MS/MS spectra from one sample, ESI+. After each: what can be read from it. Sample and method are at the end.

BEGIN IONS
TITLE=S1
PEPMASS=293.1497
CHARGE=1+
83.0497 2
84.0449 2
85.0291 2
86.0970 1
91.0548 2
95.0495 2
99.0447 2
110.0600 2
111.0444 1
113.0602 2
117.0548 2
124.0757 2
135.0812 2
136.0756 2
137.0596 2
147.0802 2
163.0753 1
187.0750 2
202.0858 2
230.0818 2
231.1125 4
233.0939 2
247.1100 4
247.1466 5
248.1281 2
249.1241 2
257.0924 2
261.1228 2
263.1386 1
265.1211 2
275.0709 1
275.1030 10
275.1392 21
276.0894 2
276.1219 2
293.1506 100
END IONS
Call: Tentative composition C15H21N2O4+. tR 156 s.
Chance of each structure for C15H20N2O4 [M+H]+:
Epiderstatin, CC1CC(C)C(O)=NC1=CC(=O)CC1CC(=O)N=C(O)C1, p=19%
something else, p=81%
Peak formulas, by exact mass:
83.0497 C5H7O+
84.0449 C4H6NO+
85.0291 C4H5O2+
86.0970 C5H12N+
91.0548 C7H7+
95.0495 C6H7O+ loss of C9H14N2O3
99.0447 C5H7O2+ loss of C10H14N2O2
110.0600 C6H8NO+ loss of C9H13NO3
111.0444 C6H7O2+ loss of C9H14N2O2
113.0602 C6H9O2+ loss of C9H12N2O2
117.0548 C5H9O3+ loss of C10H12N2O
124.0757 C7H10NO+ loss of C8H11NO3
135.0812 C9H11O+ loss of C6H10N2O3
136.0756 C8H10NO+ loss of C7H11NO3
137.0596 C8H9O2+ loss of C7H12N2O2
147.0802 C10H11O+ loss of C5H10N2O3
163.0753 C10H11O2+ loss of C5H10N2O2
187.0750 C12H11O2+ loss of C3H10N2O2
202.0858 C12H12NO2+ loss of C3H9NO2
230.0818 C13H12NO3+ loss of C2H9NO
231.1125 C13H15N2O2+ loss of C2H6O2
248.1281 C14H18NO3+ loss of CH3NO
249.1241 C13H17N2O3+ loss of C2H4O
263.1386 C14H19N2O3+ loss of CH2O
275.1392 C15H19N2O3+ loss of H2O
293.1506 precursor

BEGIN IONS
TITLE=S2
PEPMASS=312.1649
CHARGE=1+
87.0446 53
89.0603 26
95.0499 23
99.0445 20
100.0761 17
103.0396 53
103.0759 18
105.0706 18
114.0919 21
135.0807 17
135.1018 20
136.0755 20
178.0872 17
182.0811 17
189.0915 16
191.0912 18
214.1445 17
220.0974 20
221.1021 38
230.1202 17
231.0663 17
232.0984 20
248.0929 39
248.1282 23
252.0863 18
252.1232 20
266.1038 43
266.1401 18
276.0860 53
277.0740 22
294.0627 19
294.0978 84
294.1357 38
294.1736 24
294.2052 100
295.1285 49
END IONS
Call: Neutral losses: C3H9NO2 to 221.1021. By mass alone: 135.1018 C6H15O3+, 135.0807 C9H11O+, 114.0919 C6H12NO+, 105.0706 C8H9+, 103.0759 C5H11O2+, 103.0396 C4H7O3+, 100.0761 C5H10NO+, 99.0445 C5H7O2+, 95.0499 C6H7O+, 89.0603 C4H9O2+, 87.0446 C4H7O2+. Possible markers: 89.0603 (polyethylene glycol unit). tR 160 s.

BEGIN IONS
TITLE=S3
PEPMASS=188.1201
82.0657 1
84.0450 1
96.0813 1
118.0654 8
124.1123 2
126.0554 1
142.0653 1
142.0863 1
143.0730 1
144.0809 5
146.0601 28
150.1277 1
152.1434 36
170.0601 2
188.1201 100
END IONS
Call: [M+H]+ of C10H18ClN; best candidate, uncertain: 1-(chloromethyl)-2,3,4,6,7,8,9,9a-octahydro-1H-quinolizine, ClCC1CCCN2CCCCC12. tR 163 s.

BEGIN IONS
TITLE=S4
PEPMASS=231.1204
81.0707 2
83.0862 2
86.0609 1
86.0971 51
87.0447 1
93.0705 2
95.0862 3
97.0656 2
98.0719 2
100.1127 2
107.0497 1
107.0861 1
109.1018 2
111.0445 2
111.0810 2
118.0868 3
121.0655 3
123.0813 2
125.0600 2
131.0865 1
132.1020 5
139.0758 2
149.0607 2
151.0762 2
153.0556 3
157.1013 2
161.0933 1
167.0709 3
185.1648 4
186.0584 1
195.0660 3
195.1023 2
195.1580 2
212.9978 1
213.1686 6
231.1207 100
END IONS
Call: By mass alone: 95.0862 C7H11+, 86.0971 C5H12N+. Possible markers: 86.0971 (leucine or isoleucine immonium). tR 163 s.

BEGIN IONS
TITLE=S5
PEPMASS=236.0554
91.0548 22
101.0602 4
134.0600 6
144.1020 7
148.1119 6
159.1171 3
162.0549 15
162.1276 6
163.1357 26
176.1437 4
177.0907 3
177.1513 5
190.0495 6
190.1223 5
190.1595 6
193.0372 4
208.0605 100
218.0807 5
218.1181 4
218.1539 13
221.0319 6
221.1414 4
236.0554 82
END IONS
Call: Likely formula C11H9NO5 ([M+H]+, ion C11H10NO5+). tR 172 s.
Peak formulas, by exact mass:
91.0548 C7H7+ loss of C4H3NO5
134.0600 C8H8NO+ loss of C3H2O4
162.0549 C9H8NO2+ loss of C2H2O3
190.0495 C10H8NO3+ loss of CH2O2
208.0605 C10H10NO4+ loss of CO
236.0554 precursor

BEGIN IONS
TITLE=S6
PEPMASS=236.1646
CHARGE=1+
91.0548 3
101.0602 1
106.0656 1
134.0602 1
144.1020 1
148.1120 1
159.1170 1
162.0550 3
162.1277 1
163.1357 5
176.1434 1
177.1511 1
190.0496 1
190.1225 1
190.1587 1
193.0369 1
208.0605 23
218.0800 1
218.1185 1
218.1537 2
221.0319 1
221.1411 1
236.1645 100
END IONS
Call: Likely formula C14H21NO2 ([M+H]+, ion C14H22NO2+). tR 174 s.

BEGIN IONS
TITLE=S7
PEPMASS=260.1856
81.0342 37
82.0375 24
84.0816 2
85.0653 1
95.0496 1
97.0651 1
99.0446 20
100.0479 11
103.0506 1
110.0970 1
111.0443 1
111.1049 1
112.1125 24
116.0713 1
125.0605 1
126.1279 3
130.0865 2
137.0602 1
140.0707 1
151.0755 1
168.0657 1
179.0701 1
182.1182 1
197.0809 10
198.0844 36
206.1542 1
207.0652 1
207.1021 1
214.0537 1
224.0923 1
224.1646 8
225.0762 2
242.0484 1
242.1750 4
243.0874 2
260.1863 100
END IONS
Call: Tentative composition C13H26NO4+. tR 175 s.
Peak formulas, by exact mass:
81.0342 C5H5O+ loss of C8H21NO3
84.0816 C5H10N+ loss of C8H16O4
99.0446 C5H7O2+ loss of C8H19NO2
112.1125 C7H14N+ loss of C6H12O4
126.1279 C8H16N+ loss of C5H10O4
130.0865 C6H12NO2+ loss of C7H14O2
224.1646 C13H22NO2+ loss of 2 H2O
242.1750 C13H24NO3+ loss of H2O
260.1863 precursor

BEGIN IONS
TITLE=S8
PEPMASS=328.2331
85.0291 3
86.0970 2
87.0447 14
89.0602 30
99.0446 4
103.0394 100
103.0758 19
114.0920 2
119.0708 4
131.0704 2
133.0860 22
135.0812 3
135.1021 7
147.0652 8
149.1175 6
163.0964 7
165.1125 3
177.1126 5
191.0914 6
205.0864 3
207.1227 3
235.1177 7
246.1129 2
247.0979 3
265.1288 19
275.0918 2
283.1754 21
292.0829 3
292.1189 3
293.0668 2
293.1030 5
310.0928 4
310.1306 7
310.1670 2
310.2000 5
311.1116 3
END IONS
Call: Likely formula C14H30O7 ([M+NH4]+, ion C14H34NO7+). Class: Organooxygen compounds. tR 175 s.
Peak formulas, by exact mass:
87.0447 C4H7O2+
89.0602 C4H9O2+
103.0394 C4H7O3+
103.0758 C5H11O2+
133.0860 C6H13O3+ loss of C8H21NO4
135.1021 C6H15O3+ loss of C8H19NO4
147.0652 C6H11O4+ loss of C8H23NO3
149.1175 C7H17O3+ loss of C7H17NO4
163.0964 C7H15O4+ loss of C7H19NO3
177.1126 C8H17O4+ loss of C6H17NO3
283.1754 C12H27O7+ loss of C2H7N

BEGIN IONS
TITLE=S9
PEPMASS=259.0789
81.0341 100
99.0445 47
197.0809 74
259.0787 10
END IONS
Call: Likely formula C9H16O7 ([M+Na]+, ion C9H16NaO7+). This ion alone may not settle the call. tR 176 s.
Peak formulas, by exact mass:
81.0341 C5H5O+ loss of C4H11NaO6
99.0445 C5H7O2+ loss of C4H9NaO5
259.0787 precursor

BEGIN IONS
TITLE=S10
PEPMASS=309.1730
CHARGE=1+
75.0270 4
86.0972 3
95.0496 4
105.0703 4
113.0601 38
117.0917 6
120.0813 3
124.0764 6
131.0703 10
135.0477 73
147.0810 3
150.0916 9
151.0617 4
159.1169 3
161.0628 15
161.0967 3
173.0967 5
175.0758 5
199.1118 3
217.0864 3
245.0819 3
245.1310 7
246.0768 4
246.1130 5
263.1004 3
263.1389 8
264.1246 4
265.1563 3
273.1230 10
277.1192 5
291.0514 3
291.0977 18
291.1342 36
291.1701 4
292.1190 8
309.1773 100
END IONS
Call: By mass alone: 151.0617 C6H7N4O+, 150.0916 C9H12NO+, 131.0703 C6H11O3+, 124.0764 C7H10NO+, 117.0917 C6H13O2+, 95.0496 C6H7O+. tR 180 s.

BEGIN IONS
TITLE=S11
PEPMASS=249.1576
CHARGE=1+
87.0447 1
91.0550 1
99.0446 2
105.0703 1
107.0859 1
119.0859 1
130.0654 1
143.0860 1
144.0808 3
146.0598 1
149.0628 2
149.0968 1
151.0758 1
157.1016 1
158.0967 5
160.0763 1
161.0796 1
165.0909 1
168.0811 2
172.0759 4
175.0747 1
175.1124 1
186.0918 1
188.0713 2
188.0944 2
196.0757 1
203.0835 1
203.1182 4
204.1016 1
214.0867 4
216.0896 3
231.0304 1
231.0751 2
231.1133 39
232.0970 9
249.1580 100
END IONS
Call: The ion is C12H22N2NaO2+. This ion alone may not settle the call. tR 181 s.

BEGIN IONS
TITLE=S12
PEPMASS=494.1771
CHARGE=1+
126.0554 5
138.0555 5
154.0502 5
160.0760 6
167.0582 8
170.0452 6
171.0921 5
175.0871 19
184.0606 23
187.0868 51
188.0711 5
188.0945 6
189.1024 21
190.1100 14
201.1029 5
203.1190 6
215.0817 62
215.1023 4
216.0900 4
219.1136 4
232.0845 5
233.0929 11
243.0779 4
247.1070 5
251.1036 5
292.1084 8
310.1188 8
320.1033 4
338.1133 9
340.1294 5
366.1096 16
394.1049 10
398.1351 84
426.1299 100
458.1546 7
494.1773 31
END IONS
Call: Probably not a sample metabolite as such: calcium adduct ion, CaC18H34N2O11+. tR 185 s.

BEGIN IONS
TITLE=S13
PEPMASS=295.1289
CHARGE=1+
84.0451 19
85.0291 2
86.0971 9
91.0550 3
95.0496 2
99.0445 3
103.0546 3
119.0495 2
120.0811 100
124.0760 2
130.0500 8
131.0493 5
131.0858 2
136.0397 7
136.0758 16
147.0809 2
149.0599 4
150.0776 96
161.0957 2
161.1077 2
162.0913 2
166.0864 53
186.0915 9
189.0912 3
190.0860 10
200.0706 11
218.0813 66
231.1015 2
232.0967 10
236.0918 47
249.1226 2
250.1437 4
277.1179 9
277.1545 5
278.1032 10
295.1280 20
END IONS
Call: [M+H]+ of C14H18N2O5, probably Glutamylphenylalanine, NC(CCC(=O)NC(Cc1ccccc1)C(=O)O)C(=O)O. Class: Carboxylic acids and derivatives. tR 190 s.
Chance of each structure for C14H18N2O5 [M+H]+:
Glutamylphenylalanine, NC(CCC(=O)NC(Cc1ccccc1)C(=O)O)C(=O)O, p=75%
something else, p=25%
Peak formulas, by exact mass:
84.0451 C4H6NO+
86.0971 C5H12N+
120.0811 C8H10N+ phenylalanine immonium
130.0500 C5H8NO3+ loss of C9H11NO2
131.0493 C9H7O+ loss of C5H12N2O4
136.0397 C7H6NO2+ loss of C7H13NO3
136.0758 C8H10NO+ loss of C6H9NO4
166.0864 C9H12NO2+ loss of C5H7NO3
186.0915 C12H12NO+ loss of C2H7NO4
190.0860 C11H12NO2+ loss of C3H7NO3
200.0706 C12H10NO2+ loss of C2H9NO3
218.0813 C12H12NO3+ loss of C2H7NO2
232.0967 C13H14NO3+ loss of CH5NO2
236.0918 C12H14NO4+ loss of C2H5NO
278.1032 C14H16NO5+ loss of NH3
295.1280 precursor

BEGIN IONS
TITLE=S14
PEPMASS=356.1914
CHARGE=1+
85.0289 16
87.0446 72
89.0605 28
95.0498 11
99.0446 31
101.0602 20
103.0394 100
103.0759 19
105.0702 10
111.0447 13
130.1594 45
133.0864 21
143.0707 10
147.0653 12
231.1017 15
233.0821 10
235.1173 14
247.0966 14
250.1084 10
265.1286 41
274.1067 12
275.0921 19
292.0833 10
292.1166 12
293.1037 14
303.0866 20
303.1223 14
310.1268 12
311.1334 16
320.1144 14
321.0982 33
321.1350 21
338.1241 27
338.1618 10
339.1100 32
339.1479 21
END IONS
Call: Tentative composition C14H30NO9+. tR 190 s.
Peak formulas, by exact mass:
85.0289 C4H5O2+
87.0446 C4H7O2+
89.0605 C4H9O2+
95.0498 C6H7O+
99.0446 C5H7O2+
101.0602 C5H9O2+
103.0394 C4H7O3+
103.0759 C5H11O2+
105.0702 C8H9+
111.0447 C6H7O2+
133.0864 C6H13O3+
143.0707 C7H11O3+
147.0653 C6H11O4+
235.1173 C10H19O6+ loss of C4H11NO3
265.1286 C11H21O7+ loss of C3H9NO2
311.1334 C12H23O9+ loss of C2H7N

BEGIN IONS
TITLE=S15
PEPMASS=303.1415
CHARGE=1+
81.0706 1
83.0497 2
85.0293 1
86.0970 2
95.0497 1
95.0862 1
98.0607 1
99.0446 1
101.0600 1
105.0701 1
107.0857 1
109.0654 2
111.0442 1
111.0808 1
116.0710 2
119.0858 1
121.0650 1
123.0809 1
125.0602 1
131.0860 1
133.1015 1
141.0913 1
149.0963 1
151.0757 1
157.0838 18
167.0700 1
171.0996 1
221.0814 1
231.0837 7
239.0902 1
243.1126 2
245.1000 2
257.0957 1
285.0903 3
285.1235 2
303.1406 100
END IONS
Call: Likely formula C12H24O7 ([M+Na]+, ion C12H24NaO7+). tR 190 s.
Peak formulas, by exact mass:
81.0706 C6H9+
83.0497 C5H7O+
85.0293 C4H5O2+
95.0497 C6H7O+
95.0862 C7H11+
99.0446 C5H7O2+
101.0600 C5H9O2+
105.0701 C8H9+ loss of C4H15NaO7
107.0857 C8H11+ loss of C4H13NaO7
109.0654 C7H9O+ loss of C5H15NaO6
111.0442 C6H7O2+ loss of C6H17NaO5
111.0808 C7H11O+ loss of C5H13NaO6
119.0858 C9H11+ loss of C3H13NaO7
121.0650 C8H9O+ loss of C4H15NaO6
123.0809 C8H11O+ loss of C4H13NaO6
125.0602 C7H9O2+ loss of C5H15NaO5
131.0860 C10H11+ loss of C2H13NaO7
133.1015 C10H13+ loss of C2H11NaO7
141.0913 C8H13O2+ loss of C4H11NaO5
149.0963 C10H13O+ loss of C2H11NaO6
151.0757 C9H11O2+ loss of C3H13NaO5
157.0838 C6H14NaO3+ loss of C6H10O4
167.0700 C9H11O3+ loss of C3H13NaO4
171.0996 C7H16NaO3+ loss of C5H8O4
231.0837 C8H16NaO6+ loss of C4H8O
245.1000 C9H18NaO6+ loss of C3H6O
303.1406 precursor

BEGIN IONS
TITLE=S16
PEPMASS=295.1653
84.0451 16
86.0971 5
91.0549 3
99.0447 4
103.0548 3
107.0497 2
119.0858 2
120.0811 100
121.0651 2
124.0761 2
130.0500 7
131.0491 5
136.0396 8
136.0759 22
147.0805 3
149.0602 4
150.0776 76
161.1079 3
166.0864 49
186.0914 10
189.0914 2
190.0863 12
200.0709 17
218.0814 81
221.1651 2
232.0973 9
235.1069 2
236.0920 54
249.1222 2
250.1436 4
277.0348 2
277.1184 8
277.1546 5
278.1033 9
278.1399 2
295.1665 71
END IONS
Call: Tentative composition C15H23N2O4+. tR 191 s.
Peak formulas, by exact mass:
84.0451 C4H6NO+
86.0971 C5H12N+
120.0811 C8H10N+ loss of C7H13NO4
130.0500 C5H8NO3+ loss of C10H15NO
131.0491 C9H7O+ loss of C6H16N2O3
136.0396 C7H6NO2+ loss of C8H17NO2
136.0759 C8H10NO+ loss of C7H13NO3
149.0602 C9H9O2+ loss of C6H14N2O2
166.0864 C9H12NO2+ loss of C6H11NO2
186.0914 C12H12NO+ loss of C3H11NO3
190.0863 C11H12NO2+ loss of C4H11NO2
200.0709 C12H10NO2+ loss of C3H13NO2
218.0814 C12H12NO3+ loss of C3H11NO
232.0973 C13H14NO3+ loss of C2H9NO
236.0920 C12H14NO4+ loss of C3H9N
250.1436 C14H20NO3+ loss of CH3NO
277.1546 C15H21N2O3+ loss of H2O
295.1665 precursor

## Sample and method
Source given for the study: environmental samples
Acquired on: Q Exactive
Preparation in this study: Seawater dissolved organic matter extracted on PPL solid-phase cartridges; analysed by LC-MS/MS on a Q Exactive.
Extract: PPL solid phase extraction
Material: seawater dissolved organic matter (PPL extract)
Setting: coastal survey (SMART)
Title: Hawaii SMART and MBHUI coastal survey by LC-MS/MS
